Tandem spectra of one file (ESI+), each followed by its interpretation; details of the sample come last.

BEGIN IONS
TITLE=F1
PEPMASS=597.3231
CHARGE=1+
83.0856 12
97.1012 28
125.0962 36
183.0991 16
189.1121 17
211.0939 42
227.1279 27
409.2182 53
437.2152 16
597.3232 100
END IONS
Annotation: Best ion formula, uncertain: C29H50NaO11+. Retention time: 5.5 min.
Assigned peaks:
- 83.0856: C6H11+
- 97.1012: C7H13+
- 125.0962: C8H13O+
- 183.0991: C8H16NaO3+
- 189.1121: C9H17O4+
- 211.0939: C9H16NaO4+
- 227.1279: C12H19O4+
- 409.2182: C20H34NaO7+
- 437.2152: C21H34NaO8+
- 597.3232: precursor

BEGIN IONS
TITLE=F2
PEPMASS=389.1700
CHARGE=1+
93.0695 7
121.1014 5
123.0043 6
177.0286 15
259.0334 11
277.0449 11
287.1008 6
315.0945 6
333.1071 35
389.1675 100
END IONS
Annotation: Ion C16H31NaO7P+, likely [M+Na]+ of C16H31O7P; structure open. Retention time: 5.6 min.
Assigned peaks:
- 93.0695: C7H9+
- 121.1014: C9H13+
- 123.0043: C4H4NaO3+
- 177.0286: C4H11NaO4P+
- 259.0334: C8H13NaO6P+
- 277.0449: C8H15NaO7P+
- 287.1008: C11H21NaO5P+
- 333.1071: C12H23NaO7P+ loss of C4H8
- 389.1675: precursor

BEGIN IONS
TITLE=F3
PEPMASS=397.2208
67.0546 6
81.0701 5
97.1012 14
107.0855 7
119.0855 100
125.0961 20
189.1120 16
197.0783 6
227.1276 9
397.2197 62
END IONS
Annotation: Fragments with one fitting formula: 125.0961 C8H13O+, 119.0855 C9H11+, 107.0855 C8H11+, 97.1012 C7H13+, 67.0546 C5H7+. Candidate ion formulas, none certain: C21H33O7+ 0.22. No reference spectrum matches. Retention time: 5.6 min.

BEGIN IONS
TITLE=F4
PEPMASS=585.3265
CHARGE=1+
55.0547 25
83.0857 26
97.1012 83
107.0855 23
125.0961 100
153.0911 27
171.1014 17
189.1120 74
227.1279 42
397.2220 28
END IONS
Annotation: Best ion formula, uncertain: C30H49O11+. Retention time: 5.6 min.
Assigned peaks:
- 55.0547: C4H7+
- 83.0857: C6H11+
- 97.1012: C7H13+
- 107.0855: C8H11+
- 125.0961: C8H13O+
- 153.0911: C9H13O2+
- 171.1014: C9H15O3+
- 189.1120: C9H17O4+
- 227.1279: C12H19O4+
- 397.2220: C21H33O7+

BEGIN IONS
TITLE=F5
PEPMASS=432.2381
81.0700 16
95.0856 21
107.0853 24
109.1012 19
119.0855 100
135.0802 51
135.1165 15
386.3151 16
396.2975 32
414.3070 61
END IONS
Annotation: Best ion formula, uncertain: C24H34NO6+. A better scan would help confirm this. Retention time: 5.6 min.
Assigned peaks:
- 81.0700: C6H9+
- 95.0856: C7H11+
- 107.0853: C8H11+
- 109.1012: C8H13+
- 119.0855: C9H11+
- 135.0802: C9H11O+
- 135.1165: C10H15+

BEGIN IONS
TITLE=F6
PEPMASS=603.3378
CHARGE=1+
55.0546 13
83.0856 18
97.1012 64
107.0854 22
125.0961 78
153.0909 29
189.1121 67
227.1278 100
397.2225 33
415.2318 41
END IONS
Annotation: Best ion formula, uncertain: C30H51O12+. Retention time: 5.6 min.
Assigned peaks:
- 55.0546: C4H7+
- 83.0856: C6H11+
- 97.1012: C7H13+
- 107.0854: C8H11+
- 125.0961: C8H13O+
- 153.0909: C9H13O2+
- 189.1121: C9H17O4+
- 227.1278: C12H19O4+
- 397.2225: C21H33O7+
- 415.2318: C21H35O8+

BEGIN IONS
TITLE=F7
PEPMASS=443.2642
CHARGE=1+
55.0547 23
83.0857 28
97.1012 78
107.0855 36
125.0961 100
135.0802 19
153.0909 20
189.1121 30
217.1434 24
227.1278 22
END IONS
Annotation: Best ion formula, uncertain: C23H39O8+. Retention time: 5.6 min.
Assigned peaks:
- 55.0547: C4H7+
- 83.0857: C6H11+
- 97.1012: C7H13+
- 107.0855: C8H11+
- 125.0961: C8H13O+
- 135.0802: C9H11O+
- 153.0909: C9H13O2+
- 189.1121: C9H17O4+
- 217.1434: C11H21O4+
- 227.1278: C12H19O4+

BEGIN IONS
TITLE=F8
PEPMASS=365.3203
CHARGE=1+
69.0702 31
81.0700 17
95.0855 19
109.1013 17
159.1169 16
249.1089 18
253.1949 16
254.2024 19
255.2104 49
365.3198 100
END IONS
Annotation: Best ion formula, uncertain: C27H41+. Retention time: 5.6 min.
Assigned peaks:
- 69.0702: C5H9+
- 81.0700: C6H9+
- 95.0855: C7H11+
- 109.1013: C8H13+
- 159.1169: C12H15+
- 253.1949: C19H25+
- 254.2024: C19H26+•
- 255.2104: C19H27+
- 365.3198: precursor
Structure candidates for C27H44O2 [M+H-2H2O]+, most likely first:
- 13% CC(C)CC=CC(C)C1C(O)CC2C3CC=C4CC(O)CCC4(C)C3CCC21C
- 5% CC(C)=CCC(O)C(C)C1CCC2C3CC=C4CC(O)CCC4(C)C3CCC12C
- 4% CC(C)CC=CC(C)C1CCC2=C3C(O)CC4CC(O)CCC4(C)C3CCC21C
- 4% CC(C)CC=CC(C)(O)C1CCC2C3CC=C4CC(O)CCC4(C)C3CCC21C
- 3% CC(C)=CCCC(C)C1(O)CCC2C3CC=C4CC(O)CCC4(C)C3CCC21C
- 71% other

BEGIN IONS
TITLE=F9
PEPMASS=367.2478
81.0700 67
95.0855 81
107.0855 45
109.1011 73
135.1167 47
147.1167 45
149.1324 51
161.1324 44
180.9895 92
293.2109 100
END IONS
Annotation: The ion is C21H35O5+. A better scan would help confirm this. Retention time: 5.6 min.
Assigned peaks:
- 81.0700: C6H9+
- 95.0855: C7H11+
- 107.0855: C8H11+
- 109.1011: C8H13+
- 135.1167: C10H15+
- 147.1167: C11H15+
- 149.1324: C11H17+
- 161.1324: C12H17+
- 293.2109: C18H29O3+ loss of C3H6O2

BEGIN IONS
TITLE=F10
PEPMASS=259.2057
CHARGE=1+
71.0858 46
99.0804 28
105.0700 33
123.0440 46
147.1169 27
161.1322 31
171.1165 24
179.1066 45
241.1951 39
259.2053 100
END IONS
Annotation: The ion is C18H27O+. Retention time: 5.7 min.
Assigned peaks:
- 71.0858: C5H11+
- 99.0804: C6H11O+
- 105.0700: C8H9+
- 147.1169: C11H15+
- 161.1322: C12H17+ loss of C6H10O
- 171.1165: C13H15+ loss of C5H12O
- 241.1951: C18H25+ loss of H2O
- 259.2053: precursor

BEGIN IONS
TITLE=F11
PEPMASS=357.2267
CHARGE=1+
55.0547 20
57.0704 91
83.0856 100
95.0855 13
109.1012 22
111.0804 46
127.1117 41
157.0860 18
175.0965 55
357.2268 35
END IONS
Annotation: Best ion formula, uncertain: C19H33O6+. Retention time: 5.7 min.
Assigned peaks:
- 55.0547: C4H7+
- 57.0704: C4H9+
- 83.0856: C6H11+
- 95.0855: C7H11+
- 109.1012: C8H13+
- 111.0804: C7H11O+
- 127.1117: C8H15O+
- 157.0860: C8H13O3+
- 175.0965: C8H15O4+
- 357.2268: precursor

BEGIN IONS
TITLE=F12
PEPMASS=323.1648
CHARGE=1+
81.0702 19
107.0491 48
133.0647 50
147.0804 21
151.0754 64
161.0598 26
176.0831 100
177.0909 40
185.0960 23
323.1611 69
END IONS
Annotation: Fragments with one fitting formula: 151.0754 C9H11O2+, 107.0491 C7H7O+, 81.0702 C6H9+. Formula: undetermined. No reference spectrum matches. Retention time: 5.7 min.

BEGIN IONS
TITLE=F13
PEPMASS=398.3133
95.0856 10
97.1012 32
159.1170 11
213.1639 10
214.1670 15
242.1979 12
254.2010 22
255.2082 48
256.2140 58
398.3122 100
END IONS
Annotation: The ion is C27H41O2+. Class: Steroids and steroid derivatives. What was isolated is the M+1 isotope of that ion. Retention time: 5.7 min.

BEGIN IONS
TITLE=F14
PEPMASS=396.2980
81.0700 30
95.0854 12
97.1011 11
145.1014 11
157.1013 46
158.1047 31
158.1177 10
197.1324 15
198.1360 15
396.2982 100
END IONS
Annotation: Best ion formula, uncertain: C27H39O2+. What was isolated is the M+1 isotope of that ion. Retention time: 5.7 min.

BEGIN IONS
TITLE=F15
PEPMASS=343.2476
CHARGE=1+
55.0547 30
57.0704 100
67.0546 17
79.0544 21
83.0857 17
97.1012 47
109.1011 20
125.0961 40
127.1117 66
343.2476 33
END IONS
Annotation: Best ion formula, uncertain: C19H35O5+. Retention time: 5.7 min.
Assigned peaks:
- 55.0547: C4H7+
- 57.0704: C4H9+
- 67.0546: C5H7+
- 79.0544: C6H7+
- 83.0857: C6H11+
- 97.1012: C7H13+
- 109.1011: C8H13+
- 125.0961: C8H13O+
- 127.1117: C8H15O+
- 343.2476: precursor

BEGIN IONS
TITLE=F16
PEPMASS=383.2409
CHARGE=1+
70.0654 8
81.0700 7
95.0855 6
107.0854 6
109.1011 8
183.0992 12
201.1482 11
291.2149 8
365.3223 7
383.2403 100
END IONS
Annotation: Fragments with one fitting formula: 109.1011 C8H13+, 107.0854 C8H11+, 95.0855 C7H11+, 81.0700 C6H9+, 70.0654 C4H8N+. Often a marker: 70.0654 (proline immonium); isomers are possible. Formula: undetermined. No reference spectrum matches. Retention time: 5.7 min.

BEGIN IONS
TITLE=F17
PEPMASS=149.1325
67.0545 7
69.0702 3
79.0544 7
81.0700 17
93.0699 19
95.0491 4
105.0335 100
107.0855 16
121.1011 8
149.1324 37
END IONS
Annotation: The ion is C11H17+. Retention time: 5.7 min.

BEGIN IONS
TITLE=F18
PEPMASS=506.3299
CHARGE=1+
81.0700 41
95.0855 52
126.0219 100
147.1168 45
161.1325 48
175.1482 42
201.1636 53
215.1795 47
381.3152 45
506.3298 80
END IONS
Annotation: Tentatively 3alpha,7alpha-dihydroxy-5beta-cholestan-26-oyl taurine, CC(CCCC(C)C1CCC2C3C(O)CC4CC(O)CCC4(C)C3CCC12C)C(=O)NCCS(=O)(=O)O or a related isomer (C29H51NO6S, [M+H-2H2O]+). Class: Steroids and steroid derivatives. Retention time: 5.8 min.
Assigned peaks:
- 81.0700: C6H9+
- 95.0855: C7H11+
- 126.0219: C2H8NO3S+
- 147.1168: C11H15+
- 161.1325: C12H17+
- 175.1482: C13H19+
- 201.1636: C15H21+
- 215.1795: C16H23+
- 381.3152: C27H41O+
- 506.3298: precursor
Structure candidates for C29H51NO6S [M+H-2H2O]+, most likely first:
- 39% 3alpha,7alpha-dihydroxy-5beta-cholestan-26-oyl taurine, CC(CCCC(C)C1CCC2C3C(O)CC4CC(O)CCC4(C)C3CCC12C)C(=O)NCCS(=O)(=O)O
- 61% other

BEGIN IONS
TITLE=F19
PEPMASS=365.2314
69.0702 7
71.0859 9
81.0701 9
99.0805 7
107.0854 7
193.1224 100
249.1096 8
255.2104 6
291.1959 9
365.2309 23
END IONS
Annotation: Best ion formula, uncertain: C21H33O5+. A better scan would help confirm this. Retention time: 5.8 min.
Assigned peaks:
- 69.0702: C5H9+
- 71.0859: C5H11+
- 81.0701: C6H9+
- 99.0805: C6H11O+
- 107.0854: C8H11+
- 193.1224: C12H17O2+
- 255.2104: C19H27+
- 291.1959: C18H27O3+ loss of C3H6O2
- 365.2309: precursor

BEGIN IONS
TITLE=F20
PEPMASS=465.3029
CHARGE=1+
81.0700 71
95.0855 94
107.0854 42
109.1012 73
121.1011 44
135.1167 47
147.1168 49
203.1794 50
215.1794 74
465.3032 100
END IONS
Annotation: Ion C27H45O4S+, likely [M+H-2H2O]+ of C27H48O6S; structure open. Class: Steroids and steroid derivatives. Retention time: 5.8 min.
Assigned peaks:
- 81.0700: C6H9+
- 95.0855: C7H11+
- 107.0854: C8H11+
- 109.1012: C8H13+
- 121.1011: C9H13+
- 135.1167: C10H15+
- 147.1168: C11H15+
- 203.1794: C15H23+
- 215.1794: C16H23+
- 465.3032: precursor
Structure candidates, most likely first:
- 10% CC(CCCC(C)C1CCC2C3C(O)CC4CC(O)CCC4(C)C3CCC12C)COS(=O)(=O)O as [M+H-2H2O]+ (in silico)
- 7% CC(C)=CCCC(C)C1CCC2C3CC=C4CC(OS(=O)(=O)O)CCC4(C)C3CCC12C as [M+H]+
- 5% CC(C)C(CCC(C)C1CCC2C3C(O)CC4CC(O)CCC4(C)C3CCC12C)OS(=O)(=O)O as [M+H-2H2O]+
- 78% other

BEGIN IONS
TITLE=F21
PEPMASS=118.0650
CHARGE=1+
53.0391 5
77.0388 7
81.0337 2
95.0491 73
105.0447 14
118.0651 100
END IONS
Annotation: Best ion formula, uncertain: C8H8N+. Retention time: 5.8 min.

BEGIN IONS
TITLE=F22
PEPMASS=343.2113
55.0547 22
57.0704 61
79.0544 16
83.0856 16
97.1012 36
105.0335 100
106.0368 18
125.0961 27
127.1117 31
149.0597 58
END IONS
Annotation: Ion C18H31O6+, likely [M+H]+ of C18H30O6; structure open. A better scan would help confirm this. Retention time: 5.8 min.
Assigned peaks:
- 55.0547: C4H7+
- 57.0704: C4H9+
- 79.0544: C6H7+
- 83.0856: C6H11+
- 97.1012: C7H13+
- 105.0335: C7H5O+
- 125.0961: C8H13O+
- 127.1117: C8H15O+
- 149.0597: C9H9O2+

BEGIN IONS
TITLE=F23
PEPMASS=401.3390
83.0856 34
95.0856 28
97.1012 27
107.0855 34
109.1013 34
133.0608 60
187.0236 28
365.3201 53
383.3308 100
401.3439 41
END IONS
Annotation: Best ion formula, uncertain: C22H45N2O4+. A better scan would help confirm this. Retention time: 5.8 min.
Assigned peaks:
- 83.0856: C6H11+
- 95.0856: C7H11+
- 97.1012: C7H13+
- 107.0855: C8H11+
- 109.1013: C8H13+
- 133.0608: C4H9N2O3+
Structure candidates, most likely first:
- 4% CCCCCCCCC=CCCCCCCCC(=O)NC(CO)C(=O)OC as [M+NH4]+
- 3% CCCCCCCCCCCCCCC(O)CC(=O)NCCCC(N)C(=O)O as [M+H]+ (in silico)
- 93% other

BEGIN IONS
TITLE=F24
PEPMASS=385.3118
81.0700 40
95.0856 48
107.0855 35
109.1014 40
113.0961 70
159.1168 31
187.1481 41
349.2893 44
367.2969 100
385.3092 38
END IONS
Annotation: The ion is C26H41O2+. Retention time: 5.9 min.
Assigned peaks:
- 81.0700: C6H9+
- 95.0856: C7H11+
- 107.0855: C8H11+
- 109.1014: C8H13+
- 113.0961: C7H13O+
- 159.1168: C12H15+
- 187.1481: C14H19+
- 349.2893: C26H37+ loss of 2 H2O
- 385.3092: precursor
Structure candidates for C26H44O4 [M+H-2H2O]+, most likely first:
- 42% CCC(=O)CCC(C)C1CCC2C3C(O)CC4CC(O)CCC4(C)C3CC(O)C12C
- 5% CCC(=O)CCC(C)C1CCC2C3CC(O)C4CC(O)CCC4(C)C3CC(O)C12C
- 4% CC(=O)CCC(C)C1CCC2C3C(O)CC4(C)CC(O)CCC4(C)C3CC(O)C12C
- 3% CCC(=O)CCC(C)C1CCC2C3CC(O)C4(O)CC(O)CCC4(C)C3CCC12C (in silico)
- 46% other

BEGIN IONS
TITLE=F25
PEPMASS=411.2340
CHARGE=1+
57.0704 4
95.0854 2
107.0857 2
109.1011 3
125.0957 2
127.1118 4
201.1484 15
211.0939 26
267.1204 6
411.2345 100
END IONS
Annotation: Best ion formula, uncertain: C20H36NaO7+. Retention time: 5.9 min.
Assigned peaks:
- 57.0704: C4H9+
- 95.0854: C7H11+
- 107.0857: C8H11+
- 109.1011: C8H13+
- 125.0957: C8H13O+
- 127.1118: C8H15O+
- 201.1484: C11H21O3+
- 211.0939: C9H16NaO4+
- 267.1204: C12H20NaO5+
- 411.2345: precursor

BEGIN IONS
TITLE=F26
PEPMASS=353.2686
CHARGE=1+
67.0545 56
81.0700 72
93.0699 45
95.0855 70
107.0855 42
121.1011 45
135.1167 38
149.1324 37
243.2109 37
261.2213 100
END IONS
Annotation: Tentatively the lipid MG 18:3 (C21H36O4, [M+H]+). Retention time: 5.9 min.
Assigned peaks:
- 67.0545: C5H7+
- 81.0700: C6H9+
- 93.0699: C7H9+
- 95.0855: C7H11+
- 107.0855: C8H11+
- 121.1011: C9H13+
- 135.1167: C10H15+
- 149.1324: C11H17+
- 243.2109: C18H27+
- 261.2213: C18H29O+ loss of C3H8O3

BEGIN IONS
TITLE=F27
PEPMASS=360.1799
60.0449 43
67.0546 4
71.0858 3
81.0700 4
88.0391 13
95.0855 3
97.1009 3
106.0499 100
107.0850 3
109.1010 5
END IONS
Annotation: Candidate ion formulas, none certain: C20H26NO5+ 0.83. Assuming C20H26NO5+: assigned ions: 109.1010 C8H13+, 106.0499 C3H8NO3+, 88.0391 C3H6NO2+, 60.0449 C2H6NO+. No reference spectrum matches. Retention time: 5.9 min.

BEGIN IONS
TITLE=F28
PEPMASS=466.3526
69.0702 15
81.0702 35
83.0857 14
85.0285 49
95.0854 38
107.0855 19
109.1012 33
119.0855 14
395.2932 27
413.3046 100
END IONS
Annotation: The ion is C27H48NO5+. Class: Steroids and steroid derivatives. A better scan would help confirm this. Retention time: 5.9 min.
Assigned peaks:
- 69.0702: C5H9+
- 81.0702: C6H9+
- 83.0857: C6H11+
- 85.0285: C4H5O2+
- 95.0854: C7H11+
- 107.0855: C8H11+
- 109.1012: C8H13+
- 119.0855: C9H11+
- 395.2932: C27H39O2+ loss of H9NO3
- 413.3046: C27H41O3+ loss of 2 H2O + NH3

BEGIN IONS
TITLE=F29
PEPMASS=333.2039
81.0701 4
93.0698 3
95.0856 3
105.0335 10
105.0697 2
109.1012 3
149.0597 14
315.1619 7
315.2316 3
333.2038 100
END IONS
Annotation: Best ion formula, uncertain: C18H30NaO4+. The call may need more than this one scan. Retention time: 6.0 min.
Assigned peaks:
- 81.0701: C6H9+
- 93.0698: C7H9+
- 95.0856: C7H11+
- 105.0335: C7H5O+
- 105.0697: C8H9+
- 109.1012: C8H13+
- 149.0597: C9H9O2+
- 333.2038: precursor

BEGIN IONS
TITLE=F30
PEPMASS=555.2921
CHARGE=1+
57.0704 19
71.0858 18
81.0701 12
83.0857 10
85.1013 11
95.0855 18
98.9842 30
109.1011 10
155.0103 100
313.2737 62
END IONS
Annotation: Likely the lipid LPI 16:0 (C25H49O12P, [M+H-H2O]+). Retention time: 6.0 min.
Assigned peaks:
- 57.0704: C4H9+
- 71.0858: C5H11+
- 81.0701: C6H9+
- 83.0857: C6H11+
- 85.1013: C6H13+
- 95.0855: C7H11+
- 98.9842: H4O4P+
- 109.1011: C8H13+
- 155.0103: C3H8O5P+
- 313.2737: C19H37O3+

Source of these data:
Source given for the study: environmental samples
Mass spectrometer: Q Exactive
This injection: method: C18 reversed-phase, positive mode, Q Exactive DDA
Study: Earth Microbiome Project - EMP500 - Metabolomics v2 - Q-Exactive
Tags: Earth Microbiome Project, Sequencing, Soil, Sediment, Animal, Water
